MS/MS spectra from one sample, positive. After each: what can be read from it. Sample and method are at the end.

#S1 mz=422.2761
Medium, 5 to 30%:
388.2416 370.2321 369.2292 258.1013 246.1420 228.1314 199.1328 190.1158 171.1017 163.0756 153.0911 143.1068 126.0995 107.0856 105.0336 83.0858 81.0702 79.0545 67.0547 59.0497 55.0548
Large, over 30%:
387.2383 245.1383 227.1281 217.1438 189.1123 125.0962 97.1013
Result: Ion formula probably C20H40NO8+. Eluted at 3.0 min.
Peak assignments: m/z 387.2383 C20H35O7+ (loss of H2O + NH3) | m/z 369.2292 C20H33O6+ (loss of 2 H2O + NH3) | m/z 245.1383 C12H21O5+ (loss of C8H19NO3) | m/z 227.1281 C12H19O4+ (loss of C8H21NO4) | m/z 217.1438 C11H21O4+ | m/z 199.1328 C11H19O3+ | m/z 189.1123 C9H17O4+ | m/z 171.1017 C9H15O3+ | m/z 163.0756 C10H11O2+ | m/z 153.0911 C9H13O2+ | m/z 143.1068 C8H15O2+ | m/z 125.0962 C8H13O+ | m/z 107.0856 C8H11+ | m/z 105.0336 C7H5O+ | m/z 97.1013 C7H13+ | m/z 83.0858 C6H11+ | m/z 81.0702 C6H9+ | m/z 79.0545 C6H7+ | m/z 67.0547 C5H7+ | m/z 59.0497 C3H7O+ | m/z 55.0548 C4H7+

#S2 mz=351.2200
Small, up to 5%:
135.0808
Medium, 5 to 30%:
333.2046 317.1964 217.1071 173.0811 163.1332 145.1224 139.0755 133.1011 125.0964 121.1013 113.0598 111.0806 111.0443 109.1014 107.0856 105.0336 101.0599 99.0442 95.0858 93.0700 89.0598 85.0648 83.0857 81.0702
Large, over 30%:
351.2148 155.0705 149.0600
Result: Small ions: 163.1332 C8H19O3+, 133.1011 C10H13+, 121.1013 C9H13+, 109.1014 C8H13+, 107.0856 C8H11+, 95.0858 C7H11+, 93.0700 C7H9+, 89.0598 C4H9O2+, 83.0857 C6H11+, 81.0702 C6H9+. Possible markers: 89.0598 (polyethylene glycol unit). Formula candidates: C17H35O5S+ 0.13. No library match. Eluted at 3.0 min.

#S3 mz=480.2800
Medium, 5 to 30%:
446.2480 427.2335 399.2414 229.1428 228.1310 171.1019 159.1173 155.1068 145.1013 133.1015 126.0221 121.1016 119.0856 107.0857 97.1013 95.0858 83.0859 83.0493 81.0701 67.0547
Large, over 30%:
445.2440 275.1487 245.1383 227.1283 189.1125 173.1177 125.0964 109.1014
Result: Ion formula probably C22H42NO10+. Eluted at 2.9 min.
Peak assignments: m/z 445.2440 C22H37O9+ (loss of H2O + NH3) | m/z 427.2335 C22H35O8+ (loss of 2 H2O + NH3) | m/z 399.2414 C21H35O7+ (loss of CH7NO3) | m/z 275.1487 C13H23O6+ | m/z 245.1383 C12H21O5+ | m/z 229.1428 C12H21O4+ | m/z 227.1283 C12H19O4+ | m/z 189.1125 C9H17O4+ | m/z 173.1177 C9H17O3+ | m/z 171.1019 C9H15O3+ | m/z 159.1173 C12H15+ | m/z 155.1068 C9H15O2+ | m/z 145.1013 C11H13+ | m/z 133.1015 C10H13+ | m/z 125.0964 C8H13O+ | m/z 121.1016 C9H13+ | m/z 119.0856 C9H11+ | m/z 109.1014 C8H13+ | m/z 107.0857 C8H11+ | m/z 97.1013 C7H13+ | m/z 95.0858 C7H11+ | m/z 83.0859 C6H11+ | m/z 83.0493 C5H7O+ | m/z 81.0701 C6H9+ | m/z 67.0547 C5H7+

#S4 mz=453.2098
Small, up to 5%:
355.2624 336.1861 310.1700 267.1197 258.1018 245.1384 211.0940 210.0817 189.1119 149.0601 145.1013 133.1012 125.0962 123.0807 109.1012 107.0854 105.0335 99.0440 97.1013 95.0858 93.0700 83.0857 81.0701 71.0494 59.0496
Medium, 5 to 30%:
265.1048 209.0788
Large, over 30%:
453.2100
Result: Ion C21H34NaO9+, likely [M+Na]+ of C21H34O9; structure open. Eluted at 2.9 min.
Peak assignments: m/z 453.2100 C21H34NaO9+ precursor | m/z 267.1197 C12H20NaO5+ (loss of C9H14O4) | m/z 265.1048 C12H18NaO5+ (loss of C9H16O4) | m/z 245.1384 C12H21O5+ | m/z 211.0940 C9H16NaO4+ | m/z 209.0788 C9H14NaO4+ | m/z 189.1119 C9H17O4+ | m/z 149.0601 C9H9O2+ | m/z 133.1012 C10H13+ | m/z 125.0962 C8H13O+ | m/z 123.0807 C8H11O+ | m/z 109.1012 C8H13+ | m/z 107.0854 C8H11+ | m/z 105.0335 C7H5O+ | m/z 99.0440 C5H7O2+ | m/z 97.1013 C7H13+ | m/z 95.0858 C7H11+ | m/z 93.0700 C7H9+ | m/z 81.0701 C6H9+ | m/z 71.0494 C4H7O+ | m/z 59.0496 C3H7O+

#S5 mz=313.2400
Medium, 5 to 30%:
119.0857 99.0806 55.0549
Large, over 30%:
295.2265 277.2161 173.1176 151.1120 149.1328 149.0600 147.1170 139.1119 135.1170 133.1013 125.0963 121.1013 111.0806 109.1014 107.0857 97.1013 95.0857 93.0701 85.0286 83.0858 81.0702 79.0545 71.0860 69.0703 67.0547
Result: Ion formula probably C18H33O4+. A better scan would help confirm this. Eluted at 2.9 min.
Peak assignments: m/z 295.2265 C18H31O3+ (loss of H2O) | m/z 277.2161 C18H29O2+ (loss of 2 H2O) | m/z 173.1176 C9H17O3+ (loss of C9H16O) | m/z 151.1120 C10H15O+ (loss of C8H18O3) | m/z 149.1328 C11H17+ (loss of C7H16O4) | m/z 149.0600 C9H9O2+ (loss of C9H24O2) | m/z 147.1170 C11H15+ (loss of C7H18O4) | m/z 139.1119 C9H15O+ (loss of C9H18O3) | m/z 135.1170 C10H15+ (loss of C8H18O4) | m/z 133.1013 C10H13+ (loss of C8H20O4) | m/z 125.0963 C8H13O+ (loss of C10H20O3) | m/z 121.1013 C9H13+ (loss of C9H20O4) | m/z 119.0857 C9H11+ (loss of C9H22O4) | m/z 111.0806 C7H11O+ | m/z 109.1014 C8H13+ | m/z 107.0857 C8H11+ | m/z 99.0806 C6H11O+ | m/z 97.1013 C7H13+ | m/z 95.0857 C7H11+ | m/z 93.0701 C7H9+ | m/z 85.0286 C4H5O2+ | m/z 83.0858 C6H11+ | m/z 81.0702 C6H9+ | m/z 79.0545 C6H7+ | m/z 71.0860 C5H11+ | m/z 69.0703 C5H9+ | m/z 67.0547 C5H7+ | m/z 55.0549 C4H7+

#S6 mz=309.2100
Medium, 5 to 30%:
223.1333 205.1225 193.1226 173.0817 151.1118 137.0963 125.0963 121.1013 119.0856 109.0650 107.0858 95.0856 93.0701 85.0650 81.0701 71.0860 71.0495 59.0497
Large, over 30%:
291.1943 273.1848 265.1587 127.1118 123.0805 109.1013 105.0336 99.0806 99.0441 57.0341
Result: Small ions: 121.1013 C9H13+, 119.0856 C9H11+, 109.1013 C8H13+, 107.0858 C8H11+, 95.0856 C7H11+, 93.0701 C7H9+, 81.0701 C6H9+, 71.0860 C5H11+, 59.0497 C3H7O+, 57.0341 C3H5O+. Formula: undetermined. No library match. Eluted at 3.0 min.

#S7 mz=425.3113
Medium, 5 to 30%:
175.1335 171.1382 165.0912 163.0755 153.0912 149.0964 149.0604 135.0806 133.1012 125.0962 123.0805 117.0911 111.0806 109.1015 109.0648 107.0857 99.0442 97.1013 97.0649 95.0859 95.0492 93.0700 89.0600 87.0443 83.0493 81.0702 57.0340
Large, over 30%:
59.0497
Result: [M+H]+ of C21H44O8, probably PPG (7), CC(O)COC(C)COC(C)COC(C)COC(C)COC(C)COC(C)CO. Likely class: Organooxygen compounds. Eluted at 2.9 min.
Peak assignments: m/z 175.1335 C9H19O3+ | m/z 171.1382 C10H19O2+ | m/z 165.0912 C10H13O2+ | m/z 163.0755 C10H11O2+ | m/z 153.0912 C9H13O2+ | m/z 149.0964 C10H13O+ | m/z 149.0604 C9H9O2+ | m/z 135.0806 C9H11O+ | m/z 133.1012 C10H13+ | m/z 125.0962 C8H13O+ | m/z 123.0805 C8H11O+ | m/z 117.0911 C6H13O2+ | m/z 111.0806 C7H11O+ | m/z 109.1015 C8H13+ | m/z 109.0648 C7H9O+ | m/z 107.0857 C8H11+ | m/z 99.0442 C5H7O2+ | m/z 97.1013 C7H13+ | m/z 97.0649 C6H9O+ | m/z 95.0859 C7H11+ | m/z 95.0492 C6H7O+ | m/z 93.0700 C7H9+ | m/z 89.0600 C4H9O2+ | m/z 87.0443 C4H7O2+ | m/z 83.0493 C5H7O+ | m/z 81.0702 C6H9+ | m/z 59.0497 C3H7O+ | m/z 57.0340 C3H5O+
Possible structures for C21H44O8 [M+H]+ (probability): PPG (7), CC(O)COC(C)COC(C)COC(C)COC(C)COC(C)COC(C)CO 0.76 | other 0.24

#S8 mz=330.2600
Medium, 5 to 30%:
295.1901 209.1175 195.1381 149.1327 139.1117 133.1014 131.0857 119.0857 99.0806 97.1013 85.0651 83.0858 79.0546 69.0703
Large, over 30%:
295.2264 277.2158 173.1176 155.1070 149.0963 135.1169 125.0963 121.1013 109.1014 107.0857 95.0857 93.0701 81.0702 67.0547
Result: Small ions: 121.1013 C9H13+, 119.0857 C9H11+, 109.1014 C8H13+, 107.0857 C8H11+, 97.1013 C7H13+, 95.0857 C7H11+, 93.0701 C7H9+, 83.0858 C6H11+, 81.0702 C6H9+, 79.0546 C6H7+, 69.0703 C5H9+, 67.0547 C5H7+. Formula: undetermined. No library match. Eluted at 3.0 min.

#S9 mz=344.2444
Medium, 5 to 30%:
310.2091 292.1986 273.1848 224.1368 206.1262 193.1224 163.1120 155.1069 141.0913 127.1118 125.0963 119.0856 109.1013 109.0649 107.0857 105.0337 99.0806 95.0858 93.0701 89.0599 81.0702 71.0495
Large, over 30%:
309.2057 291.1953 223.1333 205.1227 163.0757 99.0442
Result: Ion C18H34NO5+, likely [M+NH4]+ of C18H30O5; structure open. Eluted at 2.9 min.
Peak assignments: m/z 309.2057 C18H29O4+ (loss of H2O + NH3) | m/z 291.1953 C18H27O3+ (loss of 2 H2O + NH3) | m/z 273.1848 C18H25O2+ (loss of H9NO3) | m/z 163.1120 C11H15O+ (loss of C7H19NO4) | m/z 163.0757 C10H11O2+ (loss of C8H23NO3) | m/z 155.1069 C9H15O2+ (loss of C9H19NO3) | m/z 141.0913 C8H13O2+ | m/z 127.1118 C8H15O+ | m/z 125.0963 C8H13O+ | m/z 119.0856 C9H11+ | m/z 109.1013 C8H13+ | m/z 109.0649 C7H9O+ | m/z 107.0857 C8H11+ | m/z 105.0337 C7H5O+ | m/z 99.0806 C6H11O+ | m/z 99.0442 C5H7O2+ | m/z 95.0858 C7H11+ | m/z 93.0701 C7H9+ | m/z 81.0702 C6H9+ | m/z 71.0495 C4H7O+

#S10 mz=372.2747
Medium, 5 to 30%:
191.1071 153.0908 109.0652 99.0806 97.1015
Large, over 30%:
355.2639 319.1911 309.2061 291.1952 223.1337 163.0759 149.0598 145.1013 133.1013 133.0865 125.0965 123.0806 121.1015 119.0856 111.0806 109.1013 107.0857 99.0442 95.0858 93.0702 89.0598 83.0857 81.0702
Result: Ion C20H38NO5+, likely [M+NH4]+ of C20H34O5; structure open. Eluted at 2.9 min.
Peak assignments: m/z 309.2061 C18H29O4+ (loss of C2H9NO) | m/z 291.1952 C18H27O3+ (loss of C2H11NO2) | m/z 191.1071 C12H15O2+ (loss of C8H23NO3) | m/z 163.0759 C10H11O2+ | m/z 153.0908 C9H13O2+ | m/z 149.0598 C9H9O2+ | m/z 145.1013 C11H13+ | m/z 133.1013 C10H13+ | m/z 125.0965 C8H13O+ | m/z 123.0806 C8H11O+ | m/z 121.1015 C9H13+ | m/z 119.0856 C9H11+ | m/z 111.0806 C7H11O+ | m/z 109.1013 C8H13+ | m/z 109.0652 C7H9O+ | m/z 107.0857 C8H11+ | m/z 99.0806 C6H11O+ | m/z 99.0442 C5H7O2+ | m/z 97.1015 C7H13+ | m/z 95.0858 C7H11+ | m/z 93.0702 C7H9+ | m/z 83.0857 C6H11+ | m/z 81.0702 C6H9+

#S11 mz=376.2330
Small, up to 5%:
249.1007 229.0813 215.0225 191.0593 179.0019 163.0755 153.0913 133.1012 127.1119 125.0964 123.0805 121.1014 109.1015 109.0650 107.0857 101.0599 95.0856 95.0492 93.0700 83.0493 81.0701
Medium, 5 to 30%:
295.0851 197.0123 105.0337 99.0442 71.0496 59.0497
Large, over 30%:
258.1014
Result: Ion formula C18H34NO7+; adduct and structure open. A better scan would help confirm this. Much of the strong signal is not assigned to this ion. Eluted at 2.9 min.

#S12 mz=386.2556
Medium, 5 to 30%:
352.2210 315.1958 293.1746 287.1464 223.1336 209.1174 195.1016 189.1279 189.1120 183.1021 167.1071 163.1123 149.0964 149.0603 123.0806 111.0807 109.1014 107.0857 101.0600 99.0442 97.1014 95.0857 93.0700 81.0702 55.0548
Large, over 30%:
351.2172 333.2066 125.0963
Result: Ion formula probably C20H36NO6+. Eluted at 2.9 min.
Peak assignments: m/z 351.2172 C20H31O5+ (loss of H2O + NH3) | m/z 333.2066 C20H29O4+ (loss of 2 H2O + NH3) | m/z 315.1958 C20H27O3+ (loss of H9NO3) | m/z 293.1746 C17H25O4+ (loss of C3H11NO2) | m/z 223.1336 C13H19O3+ (loss of C7H17NO3) | m/z 209.1174 C12H17O3+ (loss of C8H19NO3) | m/z 195.1016 C11H15O3+ (loss of C9H21NO3) | m/z 189.1279 C13H17O+ (loss of C7H19NO5) | m/z 189.1120 C9H17O4+ (loss of C11H19NO2) | m/z 183.1021 C10H15O3+ | m/z 167.1071 C10H15O2+ | m/z 163.1123 C11H15O+ | m/z 149.0964 C10H13O+ | m/z 149.0603 C9H9O2+ | m/z 125.0963 C8H13O+ | m/z 123.0806 C8H11O+ | m/z 111.0807 C7H11O+ | m/z 109.1014 C8H13+ | m/z 107.0857 C8H11+ | m/z 101.0600 C5H9O2+ | m/z 99.0442 C5H7O2+ | m/z 97.1014 C7H13+ | m/z 95.0857 C7H11+ | m/z 93.0700 C7H9+ | m/z 81.0702 C6H9+ | m/z 55.0548 C4H7+

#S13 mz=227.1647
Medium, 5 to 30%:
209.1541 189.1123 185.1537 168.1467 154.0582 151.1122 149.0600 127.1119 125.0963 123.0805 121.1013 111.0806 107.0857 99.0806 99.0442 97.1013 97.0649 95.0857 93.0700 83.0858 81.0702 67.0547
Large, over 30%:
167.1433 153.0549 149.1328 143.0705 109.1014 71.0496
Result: Ion C13H23O3+, likely [M+H]+ of C13H22O3; structure open. Eluted at 3.0 min.
Peak assignments: m/z 209.1541 C13H21O2+ (loss of H2O) | m/z 185.1537 C11H21O2+ (loss of C2H2O) | m/z 167.1433 C11H19O+ (loss of C2H4O2) | m/z 151.1122 C10H15O+ (loss of C3H8O2) | m/z 149.1328 C11H17+ (loss of C2H6O3) | m/z 143.0705 C7H11O3+ (loss of C6H12) | m/z 127.1119 C8H15O+ (loss of C5H8O2) | m/z 125.0963 C8H13O+ (loss of C5H10O2) | m/z 123.0805 C8H11O+ (loss of C5H12O2) | m/z 121.1013 C9H13+ (loss of C4H10O3) | m/z 111.0806 C7H11O+ (loss of C6H12O2) | m/z 109.1014 C8H13+ (loss of C5H10O3) | m/z 107.0857 C8H11+ (loss of C5H12O3) | m/z 99.0806 C6H11O+ (loss of C7H12O2) | m/z 99.0442 C5H7O2+ (loss of C8H16O) | m/z 97.1013 C7H13+ (loss of C6H10O3) | m/z 97.0649 C6H9O+ (loss of C7H14O2) | m/z 95.0857 C7H11+ (loss of C6H12O3) | m/z 93.0700 C7H9+ (loss of C6H14O3) | m/z 83.0858 C6H11+ (loss of C7H12O3) | m/z 81.0702 C6H9+ (loss of C7H14O3) | m/z 71.0496 C4H7O+ (loss of C9H16O2) | m/z 67.0547 C5H7+ (loss of C8H16O3)

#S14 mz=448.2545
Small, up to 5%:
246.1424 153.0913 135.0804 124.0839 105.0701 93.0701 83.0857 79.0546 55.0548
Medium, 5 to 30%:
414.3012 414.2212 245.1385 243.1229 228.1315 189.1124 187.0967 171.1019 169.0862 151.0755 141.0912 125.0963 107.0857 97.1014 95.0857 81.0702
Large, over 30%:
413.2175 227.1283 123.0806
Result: Ion formula probably C21H38NO9+. Eluted at 2.9 min.
Peak assignments: m/z 413.2175 C21H33O8+ (loss of H2O + NH3) | m/z 245.1385 C12H21O5+ | m/z 243.1229 C12H19O5+ | m/z 227.1283 C12H19O4+ | m/z 189.1124 C9H17O4+ | m/z 187.0967 C9H15O4+ | m/z 171.1019 C9H15O3+ | m/z 169.0862 C9H13O3+ | m/z 151.0755 C9H11O2+ | m/z 141.0912 C8H13O2+ | m/z 125.0963 C8H13O+ | m/z 123.0806 C8H11O+ | m/z 107.0857 C8H11+ | m/z 105.0701 C8H9+ | m/z 97.1014 C7H13+ | m/z 95.0857 C7H11+ | m/z 81.0702 C6H9+ | m/z 79.0546 C6H7+

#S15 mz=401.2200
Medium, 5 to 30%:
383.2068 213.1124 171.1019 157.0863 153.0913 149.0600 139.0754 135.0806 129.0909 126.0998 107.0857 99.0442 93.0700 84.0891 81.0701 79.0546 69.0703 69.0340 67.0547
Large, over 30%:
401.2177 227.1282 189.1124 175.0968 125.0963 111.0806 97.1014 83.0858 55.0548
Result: Ion formula probably C20H33O8+. Eluted at 2.9 min.
Peak assignments: m/z 401.2177 C20H33O8+ precursor | m/z 383.2068 C20H31O7+ (loss of H2O) | m/z 227.1282 C12H19O4+ (loss of C8H14O4) | m/z 213.1124 C11H17O4+ (loss of C9H16O4) | m/z 189.1124 C9H17O4+ | m/z 175.0968 C8H15O4+ | m/z 171.1019 C9H15O3+ | m/z 157.0863 C8H13O3+ | m/z 153.0913 C9H13O2+ | m/z 149.0600 C9H9O2+ | m/z 139.0754 C8H11O2+ | m/z 135.0806 C9H11O+ | m/z 129.0909 C7H13O2+ | m/z 125.0963 C8H13O+ | m/z 111.0806 C7H11O+ | m/z 107.0857 C8H11+ | m/z 99.0442 C5H7O2+ | m/z 97.1014 C7H13+ | m/z 93.0700 C7H9+ | m/z 83.0858 C6H11+ | m/z 81.0701 C6H9+ | m/z 79.0546 C6H7+ | m/z 69.0703 C5H9+ | m/z 69.0340 C4H5O+ | m/z 67.0547 C5H7+ | m/z 55.0548 C4H7+

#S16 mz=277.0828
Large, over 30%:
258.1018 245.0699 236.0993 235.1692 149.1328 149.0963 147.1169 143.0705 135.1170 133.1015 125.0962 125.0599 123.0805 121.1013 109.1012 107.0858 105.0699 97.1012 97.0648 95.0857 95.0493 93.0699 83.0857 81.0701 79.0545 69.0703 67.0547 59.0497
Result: Small ions: 135.1170 C10H15+, 133.1015 C10H13+, 121.1013 C9H13+, 109.1012 C8H13+, 107.0858 C8H11+, 105.0699 C8H9+, 97.1012 C7H13+, 95.0857 C7H11+, 93.0699 C7H9+, 83.0857 C6H11+, 81.0701 C6H9+, 79.0545 C6H7+, 69.0703 C5H9+, 67.0547 C5H7+, 59.0497 C3H7O+. Formula: undetermined. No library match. Eluted at 3.0 min.

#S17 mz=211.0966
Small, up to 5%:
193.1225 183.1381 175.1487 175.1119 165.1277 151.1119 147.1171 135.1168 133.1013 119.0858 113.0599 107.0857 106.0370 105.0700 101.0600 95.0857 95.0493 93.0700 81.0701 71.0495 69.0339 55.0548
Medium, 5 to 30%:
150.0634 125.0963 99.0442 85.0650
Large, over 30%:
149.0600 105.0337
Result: [M+H]+ of C11H14O4; a weak lead is 2-(2-Hydroxyethoxy)ethyl benzoate, O=C(OCCOCCO)c1ccccc1 or something close to it. Likely class: Benzene and substituted derivatives. Eluted at 2.9 min.
Peak assignments: m/z 149.0600 C9H9O2+ (loss of C2H6O2) | m/z 133.1013 C10H13+ (loss of CH2O4) | m/z 125.0963 C8H13O+ (loss of C3H2O3) | m/z 105.0337 C7H5O+ (loss of C4H10O3) | m/z 99.0442 C5H7O2+ (loss of C6H8O2) | m/z 85.0650 C5H9O+ (loss of C6H6O3)
Possible structures for C11H14O4 [M+H]+ (probability): 2-(2-Hydroxyethoxy)ethyl benzoate, O=C(OCCOCCO)c1ccccc1 0.43 | other 0.57

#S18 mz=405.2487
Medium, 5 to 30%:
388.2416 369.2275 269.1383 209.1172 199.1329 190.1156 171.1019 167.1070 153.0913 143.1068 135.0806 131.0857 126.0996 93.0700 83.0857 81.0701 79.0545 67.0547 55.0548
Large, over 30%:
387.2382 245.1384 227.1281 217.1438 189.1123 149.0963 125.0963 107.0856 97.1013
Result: Ion formula probably C20H37O8+. Eluted at 3.0 min.
Peak assignments: m/z 387.2382 C20H35O7+ (loss of H2O) | m/z 369.2275 C20H33O6+ (loss of 2 H2O) | m/z 245.1384 C12H21O5+ (loss of C8H16O3) | m/z 227.1281 C12H19O4+ (loss of C8H18O4) | m/z 217.1438 C11H21O4+ (loss of C9H16O4) | m/z 209.1172 C12H17O3+ (loss of C8H20O5) | m/z 199.1329 C11H19O3+ | m/z 189.1123 C9H17O4+ | m/z 171.1019 C9H15O3+ | m/z 167.1070 C10H15O2+ | m/z 153.0913 C9H13O2+ | m/z 149.0963 C10H13O+ | m/z 143.1068 C8H15O2+ | m/z 135.0806 C9H11O+ | m/z 131.0857 C10H11+ | m/z 125.0963 C8H13O+ | m/z 107.0856 C8H11+ | m/z 97.1013 C7H13+ | m/z 93.0700 C7H9+ | m/z 83.0857 C6H11+ | m/z 81.0701 C6H9+ | m/z 79.0545 C6H7+ | m/z 67.0547 C5H7+ | m/z 55.0548 C4H7+

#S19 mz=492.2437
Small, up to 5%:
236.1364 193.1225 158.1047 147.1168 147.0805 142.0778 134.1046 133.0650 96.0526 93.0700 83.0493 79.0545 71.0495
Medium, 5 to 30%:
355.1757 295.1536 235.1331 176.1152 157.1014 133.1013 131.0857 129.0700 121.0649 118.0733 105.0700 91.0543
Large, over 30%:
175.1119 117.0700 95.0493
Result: Ion C22H38NO11+, likely [M+NH4]+ of C22H34O11; structure open. Eluted at 3.0 min.
Peak assignments: m/z 355.1757 C18H27O7+ (loss of C4H11NO4) | m/z 295.1536 C16H23O5+ (loss of C6H15NO6) | m/z 235.1331 C14H19O3+ | m/z 175.1119 C12H15O+ | m/z 157.1014 C12H13+ | m/z 147.0805 C10H11O+ | m/z 133.1013 C10H13+ | m/z 131.0857 C10H11+ | m/z 129.0700 C10H9+ | m/z 121.0649 C8H9O+ | m/z 117.0700 C9H9+ | m/z 105.0700 C8H9+ | m/z 95.0493 C6H7O+ | m/z 93.0700 C7H9+ | m/z 91.0543 C7H7+

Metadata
Organism: Homo sapiens
Acquired on: Q Exactive
Time: day 2
Material: feces
Method: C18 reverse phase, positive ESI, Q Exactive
Extract: ethanol-water (9:1)
